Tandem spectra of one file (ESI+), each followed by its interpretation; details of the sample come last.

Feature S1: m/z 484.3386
95.050 25 C6H7O+
96.081 39 C6H10N+
97.065 2
113.108 2
114.092 57 C6H12NO+
127.076 3
132.102 4 C6H14NO2+
149.060 5 C9H9O2+
180.138 2
190.123 4
191.107 7 C12H15O2+
207.150 10 C12H19N2O+
208.134 100 C12H18NO2+
209.165 3
227.176 10 C12H23N2O2+
228.160 52 C12H22NO3+
245.186 12 C12H25N2O3+
320.234 10 C18H30N3O2+
321.217 11
341.243 2
434.302 16 C24H40N3O4+ (CH6O2 lost)
452.312 77 C24H42N3O5+ (CH4O lost)
466.202 2
Annotation: Ion C25H46N3O6+, likely [M+H]+ of C25H45N3O6; structure open. Retention time: 5.6 min.

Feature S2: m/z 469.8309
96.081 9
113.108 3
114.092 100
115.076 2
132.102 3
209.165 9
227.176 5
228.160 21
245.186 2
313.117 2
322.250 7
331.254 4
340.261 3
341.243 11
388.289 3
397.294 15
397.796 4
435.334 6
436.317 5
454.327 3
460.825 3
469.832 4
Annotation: By mass alone: 114.092 C6H12NO+, 96.081 C6H10N+. Retention time: 5.8 min.

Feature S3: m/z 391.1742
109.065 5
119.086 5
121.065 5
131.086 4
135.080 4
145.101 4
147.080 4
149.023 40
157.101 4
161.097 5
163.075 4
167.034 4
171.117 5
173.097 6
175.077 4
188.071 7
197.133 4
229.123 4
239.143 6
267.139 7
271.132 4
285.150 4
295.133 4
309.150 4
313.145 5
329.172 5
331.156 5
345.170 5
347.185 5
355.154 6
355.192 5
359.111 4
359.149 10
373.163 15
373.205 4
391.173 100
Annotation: Precursor loses CH4O to 359.149, 2 H2O to 355.154, CO2 to 347.185, CH2O2 to 345.170. By mass alone: 171.117 C13H15+, 131.086 C10H11+, 121.065 C8H9O+, 119.086 C9H11+, 109.065 C7H9O+. Retention time: 6.4 min.

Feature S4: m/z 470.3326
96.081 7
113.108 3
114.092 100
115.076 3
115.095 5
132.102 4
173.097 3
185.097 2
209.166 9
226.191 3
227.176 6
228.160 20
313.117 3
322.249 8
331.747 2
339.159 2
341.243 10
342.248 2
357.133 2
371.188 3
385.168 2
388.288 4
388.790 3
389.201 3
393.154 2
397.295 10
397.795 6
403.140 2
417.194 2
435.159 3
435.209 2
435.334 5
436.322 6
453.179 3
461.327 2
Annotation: By mass alone: 114.092 C6H12NO+, 96.081 C6H10N+. Retention time: 5.8 min.

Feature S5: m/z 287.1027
95.087 3
133.066 2
169.101 2
179.061 7 C12H7N2+
181.077 3
211.087 13 C13H11N2O+ (C2H4O3 lost)
213.066 2
227.084 3
227.107 3
241.099 3
241.122 2
255.077 95 C14H11N2O3+ (CH4O lost)
287.103 100 C15H15N2O4+ precursor
Annotation: Ion C15H15N2O4+, likely [M+H]+ of C15H14N2O4; structure open. Retention time: 6.3 min.
Chance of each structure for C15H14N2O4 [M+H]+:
- 0.19 COC(OC)c1nc(C(=O)O)cc2c1[nH]c1ccccc12 (in silico)
- 0.81 other

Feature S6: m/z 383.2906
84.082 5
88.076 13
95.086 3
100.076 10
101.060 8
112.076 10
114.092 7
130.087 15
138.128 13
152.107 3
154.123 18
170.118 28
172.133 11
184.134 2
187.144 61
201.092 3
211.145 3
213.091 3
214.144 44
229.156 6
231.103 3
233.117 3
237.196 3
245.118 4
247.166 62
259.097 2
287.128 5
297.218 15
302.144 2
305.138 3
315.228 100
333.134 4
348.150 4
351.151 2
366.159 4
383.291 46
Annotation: Precursor loses C5H8 to 315.228. Ranked ion formulas (unconfirmed): C21H39N2O4+, score 0.83. The first would be C21H38N2O4 as [M+H]+. Assuming C21H39N2O4+: fragments: 315.228 C16H31N2O4+, 297.218 C16H29N2O3+, 247.166 C11H23N2O4+, 229.156 C11H21N2O3+, 214.144 C11H20NO3+, 187.144 C9H19N2O2+, 172.133 C9H18NO2+, 170.118 C9H16NO2+, 154.123 C9H16NO+, 138.128 C9H16N+, 130.087 C6H12NO2+, 114.092 C6H12NO+, 112.076 C6H10NO+, 101.060 C5H9O2+, 100.076 C5H10NO+, 88.076 C4H10NO+, 84.082 C5H10N+. Retention time: 5.9 min.

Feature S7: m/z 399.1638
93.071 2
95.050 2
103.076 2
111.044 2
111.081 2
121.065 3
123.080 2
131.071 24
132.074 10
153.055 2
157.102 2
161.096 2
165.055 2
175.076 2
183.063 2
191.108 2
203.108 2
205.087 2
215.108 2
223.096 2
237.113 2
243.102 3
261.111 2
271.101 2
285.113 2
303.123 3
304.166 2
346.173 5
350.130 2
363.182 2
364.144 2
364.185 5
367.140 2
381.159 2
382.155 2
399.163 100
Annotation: By mass alone: 157.102 C12H13+, 153.055 C8H9O3+, 131.071 C6H11O3+, 121.065 C8H9O+, 111.081 C7H11O+, 111.044 C6H7O2+, 103.076 C5H11O2+, 95.050 C6H7O+, 93.071 C7H9+. Retention time: 6.5 min.

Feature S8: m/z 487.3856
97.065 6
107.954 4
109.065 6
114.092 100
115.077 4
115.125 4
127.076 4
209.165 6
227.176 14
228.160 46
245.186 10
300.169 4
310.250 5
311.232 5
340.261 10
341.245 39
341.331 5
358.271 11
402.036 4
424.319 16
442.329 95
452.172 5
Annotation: Precursor loses C2H7N to 442.329. By mass alone: 114.092 C6H12NO+, 109.065 C7H9O+, 97.065 C6H9O+. Ranked ion formulas (unconfirmed): C25H51N4O5+, score 0.37. Retention time: 5.9 min.

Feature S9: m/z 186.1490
81.071 8 C6H9+
84.961 6
88.076 69 C4H10NO+ (C6H10O lost)
91.055 8 C7H7+ (C3H13NO2 lost)
93.070 100 C7H9+ (C3H11NO2 lost)
99.081 9 C6H11O+ (C4H9NO lost)
102.971 2
105.070 16 C8H9+ (C2H11NO2 lost)
107.086 16 C8H11+ (C2H9NO2 lost)
109.065 2
109.101 6 C8H13+ (C2H7NO2 lost)
111.081 7 C7H11O+ (C3H9NO lost)
123.117 7 C9H15+ (CH5NO2 lost)
133.101 67 C10H13+ (2 H2O + NH3 lost)
151.112 16 C10H15O+ (H2O + NH3 lost)
186.149 27 C10H20NO2+ precursor
Annotation: Ion C10H20NO2+, likely [M+H]+ of C10H19NO2; structure open. Retention time: 6.0 min.
Chance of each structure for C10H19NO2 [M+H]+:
- 0.24 1-morpholin-4-ylhexan-1-one, CCCCCC(=O)N1CCOCC1
- 0.76 other

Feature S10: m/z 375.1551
161.096 4
178.086 10 C10H12NO2+
185.108 4
195.117 3
199.123 6 C13H15N2+
200.094 8
211.112 4 C15H15O+
213.103 6 C13H13N2O+
213.128 13 C15H17O+
227.120 11
229.123 5 C15H17O2+
239.106 12 C16H15O2+
241.098 4 C14H13N2O2+
247.089 13
249.104 8
255.113 42 C15H15N2O2+
257.074 4
257.117 13
271.106 4
271.133 3
273.123 100 C15H17N2O3+
275.084 12
283.108 40 C16H15N2O3+ (C3H8O3 lost)
293.096 5
297.123 6 C17H17N2O3+ (C2H6O3 lost)
301.118 42 C16H17N2O4+ (C3H6O2 lost)
311.201 3
315.132 14
329.177 4
331.152 4
343.125 11
347.160 24 C18H23N2O5+ (CO lost)
357.093 9
357.133 4
357.171 4
357.208 4
Annotation: Ion C19H23N2O6+, likely [M+H]+ of C19H22N2O6; structure open. Retention time: 6.4 min.

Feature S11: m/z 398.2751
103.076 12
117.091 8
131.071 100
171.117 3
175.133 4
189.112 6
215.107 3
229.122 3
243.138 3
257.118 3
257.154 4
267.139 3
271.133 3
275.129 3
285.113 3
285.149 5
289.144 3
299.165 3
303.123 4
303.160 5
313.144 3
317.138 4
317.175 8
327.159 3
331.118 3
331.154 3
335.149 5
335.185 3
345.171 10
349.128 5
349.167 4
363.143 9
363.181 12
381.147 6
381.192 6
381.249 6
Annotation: By mass alone: 131.071 C6H11O3+, 117.091 C6H13O2+, 103.076 C5H11O2+. Ranked ion formulas (unconfirmed): C18H40NO8+, score 0.37. Retention time: 6.3 min.

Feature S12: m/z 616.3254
114.092 10 C6H12NO+
228.160 3
341.244 3
474.320 3
482.326 7
500.337 17
518.349 100 C30H48NO6+ (H3PO4 lost)
567.374 3
599.397 6
616.328 27 C30H51NO10P+ precursor
Annotation: Tentative composition C30H51NO10P+. Retention time: 5.5 min.

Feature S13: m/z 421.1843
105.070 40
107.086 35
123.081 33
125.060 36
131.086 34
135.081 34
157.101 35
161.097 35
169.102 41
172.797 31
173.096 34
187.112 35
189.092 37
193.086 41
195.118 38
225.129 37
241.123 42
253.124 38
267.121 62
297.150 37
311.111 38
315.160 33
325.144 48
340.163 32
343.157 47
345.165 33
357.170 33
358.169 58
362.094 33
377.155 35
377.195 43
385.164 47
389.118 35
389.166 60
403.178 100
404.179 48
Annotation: Precursor loses 2 H2O to 385.164, CO2 to 377.195, CH2O2 + H2O to 357.170. By mass alone: 169.102 C13H13+, 157.101 C12H13+, 135.081 C9H11O+, 131.086 C10H11+, 125.060 C7H9O2+, 123.081 C8H11O+, 107.086 C8H11+, 105.070 C8H9+. Retention time: 6.3 min.

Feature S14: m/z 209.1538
81.070 22 C6H9+
83.050 18 C5H7O+
84.960 100
85.066 10 C5H9O+
85.964 12
93.071 47 C7H9+
99.045 99 C5H7O2+
99.081 64 C6H11O+
102.971 21
105.070 19 C8H9+
107.086 26 C8H11+
109.065 19 C7H9O+
109.102 73 C8H13+
111.081 21 C7H11O+ (C6H10O lost)
119.086 19 C9H11+ (C4H10O2 lost)
120.981 14
121.101 19 C9H13+ (C4H8O2 lost)
123.081 19 C8H11O+ (C5H10O lost)
125.097 11 C8H13O+ (C5H8O lost)
125.986 11
127.076 23 C7H11O2+ (C6H10 lost)
131.086 13 C10H11+ (C3H10O2 lost)
133.101 65 C10H13+ (C3H8O2 lost)
135.081 18 C9H11O+ (C4H10O lost)
139.112 10 C9H15O+ (C4H6O lost)
143.997 43
145.001 20
145.102 9 C11H13+ (C2H8O2 lost)
149.096 11 C10H13O+ (C3H8O lost)
149.133 17 C11H17+ (C2H4O2 lost)
151.112 32 C10H15O+ (C3H6O lost)
153.091 66 C9H13O2+ (C4H8 lost)
173.133 32 C13H17+ (2 H2O lost)
191.105 20
191.143 26 C13H19O+ (H2O lost)
209.153 61 C13H21O2+ precursor
Annotation: Ion C13H21O2+, likely [M+H]+ of C13H20O2; structure open. Retention time: 5.8 min.

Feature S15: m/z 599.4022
96.082 12 C6H10N+
101.060 4
113.108 4
114.092 100 C6H12NO+
115.076 4
129.055 5 C6H9O3+
132.102 4 C6H14NO2+
209.128 5 C11H17N2O2+
209.165 15 C12H21N2O+
210.114 4 C11H16NO3+
210.149 3
227.176 11 C12H23N2O2+
228.160 58 C12H22NO3+
231.737 2
245.187 12 C12H25N2O3+
302.808 2
322.250 7 C18H32N3O2+
337.865 2
340.259 10
341.244 37 C18H33N2O4+
355.223 2
358.270 10 C18H36N3O4+
453.346 4 C24H45N4O4+
454.329 20 C24H44N3O5+
468.309 4
481.041 3
541.657 2
549.367 3
567.377 13 C29H51N4O7+ (CH4O lost)
581.390 9
599.402 47 C30H55N4O8+ precursor
Annotation: Tentatively O=C(O)CCCCCNC(=O)CCCCCNC(=O)CCCCCNC(=O)CCCCCNC(=O)CCCCC(=O)O (C30H54N4O8, [M+H]+). Retention time: 5.5 min.
Chance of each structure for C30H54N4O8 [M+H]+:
- 0.52 O=C(O)CCCCCNC(=O)CCCCCNC(=O)CCCCCNC(=O)CCCCCNC(=O)CCCCC(=O)O
- 0.48 other

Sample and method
Source given for the study: environmental samples
Acquired on: Q Exactive
This injection: method: acidic mobile phase; setting: surface seawater, pier; material: seawater dissolved organic matter
Data set: 2D-DOM I
